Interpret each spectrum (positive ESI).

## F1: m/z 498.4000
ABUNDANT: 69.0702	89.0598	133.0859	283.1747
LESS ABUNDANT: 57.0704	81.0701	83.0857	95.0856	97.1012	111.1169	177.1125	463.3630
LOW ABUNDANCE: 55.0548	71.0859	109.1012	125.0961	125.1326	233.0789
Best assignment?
[M+NH4]+ of C25H52O8; a weak lead is CCCCCCCCCCCOCCOCCOCCOCCOCCOCCOCCO or something close to it. Elutes at 212 s.
Chance of each structure for C25H52O8 [M+NH4]+: CCCCCCCCCCCC(O)COCCOCCOCCOCCOCCOCCO (in silico) (10%); CCCCCCCCCCCOCCOCCOCCOCCOCCOCCOCCO (4%); not listed (86%)
Peak formulas, by exact mass: 55.0548 = C4H7+; 57.0704 = C4H9+; 69.0702 = C5H9+; 71.0859 = C5H11+; 81.0701 = C6H9+; 83.0857 = C6H11+; 89.0598 = C4H9O2+; 95.0856 = C7H11+; 97.1012 = C7H13+; 109.1012 = C8H13+; 111.1169 = C8H15+; 125.0961 = C8H13O+; 125.1326 = C9H17+; 133.0859 = C6H13O3+; 177.1125 = C8H17O4+; 283.1747 = C12H27O7+; 463.3630 = C25H51O7+ loss of H2O + NH3

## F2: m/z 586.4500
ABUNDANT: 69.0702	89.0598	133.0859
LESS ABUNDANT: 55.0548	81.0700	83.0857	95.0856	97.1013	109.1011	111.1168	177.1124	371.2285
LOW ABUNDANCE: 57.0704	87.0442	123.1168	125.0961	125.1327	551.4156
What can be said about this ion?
[M+NH4]+ of C29H60O10; a weak lead is CCCCCCCCCCCOCCOCCOCCOCCOCCOCCOCCOCCOCCO or something close to it. Elutes at 212 s.
Chance of each structure for C29H60O10 [M+NH4]+: CCCCCCCCCCCC(O)COCCOCCOCCOCCOCCOCCOCCOCCO (in silico) (11%); CCCCCCCCCCCOCCOCCOCCOCCOCCOCCOCCOCCOCCO (5%); not listed (84%)
Peak formulas, by exact mass: 55.0548 = C4H7+; 57.0704 = C4H9+; 69.0702 = C5H9+; 81.0700 = C6H9+; 83.0857 = C6H11+; 87.0442 = C4H7O2+; 89.0598 = C4H9O2+; 95.0856 = C7H11+; 97.1013 = C7H13+; 109.1011 = C8H13+; 111.1168 = C8H15+; 123.1168 = C9H15+; 125.0961 = C8H13O+; 125.1327 = C9H17+; 133.0859 = C6H13O3+; 177.1124 = C8H17O4+; 371.2285 = C16H35O9+; 551.4156 = C29H59O9+ loss of H2O + NH3

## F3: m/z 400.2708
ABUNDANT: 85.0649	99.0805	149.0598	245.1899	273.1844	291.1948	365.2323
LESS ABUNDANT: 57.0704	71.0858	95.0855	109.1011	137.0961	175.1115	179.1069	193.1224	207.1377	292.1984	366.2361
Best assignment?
C21H38NO6+; most likely C21H34O6 as [M+NH4]+. No structure assigned. Elutes at 213 s.
Peak formulas, by exact mass: 57.0704 = C4H9+; 71.0858 = C5H11+; 85.0649 = C5H9O+; 95.0855 = C7H11+; 99.0805 = C6H11O+; 109.1011 = C8H13+; 137.0961 = C9H13O+; 149.0598 = C9H9O2+; 175.1115 = C12H15O+; 179.1069 = C11H15O2+; 193.1224 = C12H17O2+; 207.1377 = C13H19O2+ loss of C8H19NO4; 273.1844 = C18H25O2+ loss of C3H13NO4; 291.1948 = C18H27O3+ loss of C3H11NO3; 365.2323 = C21H33O5+ loss of H2O + NH3

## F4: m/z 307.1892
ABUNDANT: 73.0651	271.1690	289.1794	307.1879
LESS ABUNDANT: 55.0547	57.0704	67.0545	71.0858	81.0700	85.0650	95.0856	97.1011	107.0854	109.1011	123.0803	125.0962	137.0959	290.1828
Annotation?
A weak lead: FA 18:5;O2, C18H26O4, [M+H]+. A better scan would help confirm this. Elutes at 215 s.
Peak formulas, by exact mass: 55.0547 = C4H7+; 57.0704 = C4H9+; 67.0545 = C5H7+; 71.0858 = C5H11+; 73.0651 = C4H9O+; 81.0700 = C6H9+; 85.0650 = C5H9O+; 95.0856 = C7H11+; 97.1011 = C7H13+; 107.0854 = C8H11+; 109.1011 = C8H13+ loss of C10H14O4; 123.0803 = C8H11O+ loss of C10H16O3; 125.0962 = C8H13O+ loss of C10H14O3; 137.0959 = C9H13O+ loss of C9H14O3; 271.1690 = C18H23O2+ loss of 2 H2O; 289.1794 = C18H25O3+ loss of H2O; 307.1879 = C18H27O4+ (precursor)

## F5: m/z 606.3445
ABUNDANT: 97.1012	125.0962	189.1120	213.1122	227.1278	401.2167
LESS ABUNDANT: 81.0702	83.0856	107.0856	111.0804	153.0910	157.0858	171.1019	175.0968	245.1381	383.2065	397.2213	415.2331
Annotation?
Tentative composition C29H52NO12+. Elutes at 214 s.
Peak formulas, by exact mass: 81.0702 = C6H9+; 83.0856 = C6H11+; 97.1012 = C7H13+; 107.0856 = C8H11+; 111.0804 = C7H11O+; 125.0962 = C8H13O+; 153.0910 = C9H13O2+; 157.0858 = C8H13O3+; 171.1019 = C9H15O3+; 175.0968 = C8H15O4+; 189.1120 = C9H17O4+; 213.1122 = C11H17O4+; 227.1278 = C12H19O4+; 245.1381 = C12H21O5+; 383.2065 = C20H31O7+; 397.2213 = C21H33O7+; 401.2167 = C20H33O8+; 415.2331 = C21H35O8+ loss of C8H17NO4

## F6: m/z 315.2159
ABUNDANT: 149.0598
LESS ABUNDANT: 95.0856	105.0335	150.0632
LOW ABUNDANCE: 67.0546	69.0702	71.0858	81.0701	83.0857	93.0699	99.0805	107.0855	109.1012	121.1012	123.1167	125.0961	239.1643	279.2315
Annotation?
C17H31O5+; most likely C17H30O5 as [M+H]+. No structure assigned. Elutes at 212 s.
Peak formulas, by exact mass: 67.0546 = C5H7+; 69.0702 = C5H9+; 71.0858 = C5H11+; 81.0701 = C6H9+; 83.0857 = C6H11+; 93.0699 = C7H9+; 95.0856 = C7H11+; 99.0805 = C6H11O+; 105.0335 = C7H5O+; 107.0855 = C8H11+; 109.1012 = C8H13+; 121.1012 = C9H13+ loss of C8H18O5; 123.1167 = C9H15+ loss of C8H16O5; 125.0961 = C8H13O+ loss of C9H18O4; 149.0598 = C9H9O2+ loss of C8H22O3; 239.1643 = C14H23O3+ loss of C3H8O2

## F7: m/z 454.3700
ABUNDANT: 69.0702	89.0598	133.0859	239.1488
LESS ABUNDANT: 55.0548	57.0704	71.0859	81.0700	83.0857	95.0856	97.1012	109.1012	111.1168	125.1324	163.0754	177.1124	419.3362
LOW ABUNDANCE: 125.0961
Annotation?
C23H52NO7+; most likely C23H48O7 as [M+NH4]+. No structure assigned. Elutes at 214 s.
Peak formulas, by exact mass: 55.0548 = C4H7+; 57.0704 = C4H9+; 69.0702 = C5H9+; 71.0859 = C5H11+; 81.0700 = C6H9+; 83.0857 = C6H11+; 89.0598 = C4H9O2+; 95.0856 = C7H11+; 97.1012 = C7H13+; 109.1012 = C8H13+; 111.1168 = C8H15+; 125.0961 = C8H13O+; 125.1324 = C9H17+; 133.0859 = C6H13O3+; 163.0754 = C10H11O2+; 177.1124 = C8H17O4+; 239.1488 = C10H23O6+; 419.3362 = C23H47O6+ loss of H2O + NH3

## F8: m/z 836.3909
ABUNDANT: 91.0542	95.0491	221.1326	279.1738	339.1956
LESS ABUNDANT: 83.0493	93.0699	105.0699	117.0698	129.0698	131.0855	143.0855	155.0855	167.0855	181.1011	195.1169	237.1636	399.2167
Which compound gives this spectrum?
Fragments with one fitting formula: 155.0855 C12H11+, 143.0855 C11H11+, 131.0855 C10H11+, 129.0698 C10H9+, 117.0698 C9H9+, 105.0699 C8H9+, 93.0699 C7H9+, 91.0542 C7H7+. Often a marker: 91.0542 (benzyl or tropylium); isomers are possible. Elutes at 215 s.

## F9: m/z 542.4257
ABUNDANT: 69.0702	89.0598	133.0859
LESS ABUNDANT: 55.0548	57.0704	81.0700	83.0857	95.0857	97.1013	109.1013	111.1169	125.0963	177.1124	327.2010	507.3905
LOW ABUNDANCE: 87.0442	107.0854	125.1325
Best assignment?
C27H60NO9+; most likely C27H56O9 as [M+NH4]+. No structure assigned. Class: Organooxygen compounds. Elutes at 212 s.
Chance of each structure for C27H56O9 [M+NH4]+: CCCCCCCCCCCC(O)COCCOCCOCCOCCOCCOCCOCCO (in silico) (9%); CCCCCCCCCCCCOCOCCOCCOCCOCCOCCOCCOCCO (5%); not listed (86%)
Peak formulas, by exact mass: 55.0548 = C4H7+; 57.0704 = C4H9+; 69.0702 = C5H9+; 81.0700 = C6H9+; 83.0857 = C6H11+; 87.0442 = C4H7O2+; 89.0598 = C4H9O2+; 95.0857 = C7H11+; 97.1013 = C7H13+; 107.0854 = C8H11+; 109.1013 = C8H13+; 111.1169 = C8H15+; 125.0963 = C8H13O+; 125.1325 = C9H17+; 133.0859 = C6H13O3+; 177.1124 = C8H17O4+; 327.2010 = C14H31O8+; 507.3905 = C27H55O8+ loss of H2O + NH3

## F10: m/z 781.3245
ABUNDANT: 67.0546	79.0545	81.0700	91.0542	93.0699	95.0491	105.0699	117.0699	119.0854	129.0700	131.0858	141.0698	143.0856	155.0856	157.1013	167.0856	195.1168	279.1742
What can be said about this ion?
C36H54NaO17+; most likely C36H54O17 as [M+Na]+. No structure assigned. This ion alone may not settle the call. Elutes at 215 s.
Peak formulas, by exact mass: 67.0546 = C5H7+; 79.0545 = C6H7+; 81.0700 = C6H9+; 91.0542 = C7H7+; 93.0699 = C7H9+; 95.0491 = C6H7O+; 105.0699 = C8H9+; 117.0699 = C9H9+; 119.0854 = C9H11+; 129.0700 = C10H9+; 131.0858 = C10H11+; 141.0698 = C11H9+; 143.0856 = C11H11+; 155.0856 = C12H11+; 157.1013 = C12H13+; 167.0856 = C13H11+; 195.1168 = C15H15+; 279.1742 = C20H23O+

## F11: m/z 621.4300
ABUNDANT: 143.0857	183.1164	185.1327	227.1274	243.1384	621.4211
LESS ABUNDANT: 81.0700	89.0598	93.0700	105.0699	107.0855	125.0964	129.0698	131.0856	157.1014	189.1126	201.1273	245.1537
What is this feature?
Fragments with one fitting formula: 157.1014 C12H13+, 143.0857 C11H11+, 131.0856 C10H11+, 129.0698 C10H9+, 125.0964 C8H13O+, 107.0855 C8H11+, 105.0699 C8H9+, 93.0700 C7H9+, 89.0598 C4H9O2+, 81.0700 C6H9+. Often a marker: 89.0598 (polyethylene glycol unit); isomers are possible. Elutes at 212 s.

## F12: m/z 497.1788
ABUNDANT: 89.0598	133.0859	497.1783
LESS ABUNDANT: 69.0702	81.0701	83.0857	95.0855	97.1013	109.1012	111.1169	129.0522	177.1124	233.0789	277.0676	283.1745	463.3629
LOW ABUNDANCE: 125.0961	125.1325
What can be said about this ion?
C25H30NaO9+; most likely C25H30O9 as [M+Na]+. No structure assigned. A better scan would help confirm this. Elutes at 213 s.
Peak formulas, by exact mass: 69.0702 = C5H9+; 81.0701 = C6H9+; 83.0857 = C6H11+; 89.0598 = C4H9O2+; 95.0855 = C7H11+; 97.1013 = C7H13+; 109.1012 = C8H13+; 111.1169 = C8H15+; 125.0961 = C8H13O+; 125.1325 = C9H17+; 129.0522 = C4H10NaO3+; 133.0859 = C6H13O3+; 177.1124 = C8H17O4+; 233.0789 = C11H14NaO4+; 277.0676 = C12H14NaO6+; 497.1783 = C25H30NaO9+ (precursor)

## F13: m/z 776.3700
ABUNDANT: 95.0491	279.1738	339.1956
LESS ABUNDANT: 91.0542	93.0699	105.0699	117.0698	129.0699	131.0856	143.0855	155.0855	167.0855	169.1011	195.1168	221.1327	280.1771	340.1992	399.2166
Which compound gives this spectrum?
C36H58NO17+; most likely C36H54O17 as [M+NH4]+. No structure assigned. Elutes at 214 s.
Peak formulas, by exact mass: 91.0542 = C7H7+; 93.0699 = C7H9+; 95.0491 = C6H7O+; 105.0699 = C8H9+; 117.0698 = C9H9+; 129.0699 = C10H9+; 131.0856 = C10H11+; 143.0855 = C11H11+; 155.0855 = C12H11+; 167.0855 = C13H11+; 169.1011 = C13H13+; 195.1168 = C15H15+; 221.1327 = C17H17+; 279.1738 = C20H23O+; 339.1956 = C22H27O3+; 399.2166 = C24H31O5+

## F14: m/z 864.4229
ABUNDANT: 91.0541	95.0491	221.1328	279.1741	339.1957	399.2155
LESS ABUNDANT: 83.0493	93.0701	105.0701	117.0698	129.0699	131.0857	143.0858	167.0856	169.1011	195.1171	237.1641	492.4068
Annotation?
Fragments with one fitting formula: 169.1011 C13H13+, 143.0858 C11H11+, 131.0857 C10H11+, 129.0699 C10H9+, 117.0698 C9H9+, 105.0701 C8H9+, 93.0701 C7H9+, 91.0541 C7H7+. Often a marker: 91.0541 (benzyl or tropylium); isomers are possible. Elutes at 215 s.

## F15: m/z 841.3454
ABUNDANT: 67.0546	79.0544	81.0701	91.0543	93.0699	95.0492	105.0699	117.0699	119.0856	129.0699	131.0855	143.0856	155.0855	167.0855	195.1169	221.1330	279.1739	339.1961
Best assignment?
Fragments with one fitting formula: 155.0855 C12H11+, 143.0856 C11H11+, 131.0855 C10H11+, 129.0699 C10H9+, 119.0856 C9H11+, 117.0699 C9H9+, 105.0699 C8H9+, 93.0699 C7H9+, 91.0543 C7H7+, 81.0701 C6H9+, 79.0544 C6H7+, 67.0546 C5H7+. Often a marker: 91.0543 (benzyl or tropylium); isomers are possible. Elutes at 214 s.

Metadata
Organism: Homo sapiens
Instrument: Q Exactive
Study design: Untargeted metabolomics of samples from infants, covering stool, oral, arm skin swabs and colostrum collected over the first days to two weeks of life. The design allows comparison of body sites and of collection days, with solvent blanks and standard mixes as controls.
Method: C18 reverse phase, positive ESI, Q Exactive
Material: arm skin swab
Time: day 3
Extract: ethanol-water (9:1)
Keywords: SEED, untargeted metabolomics, fecal
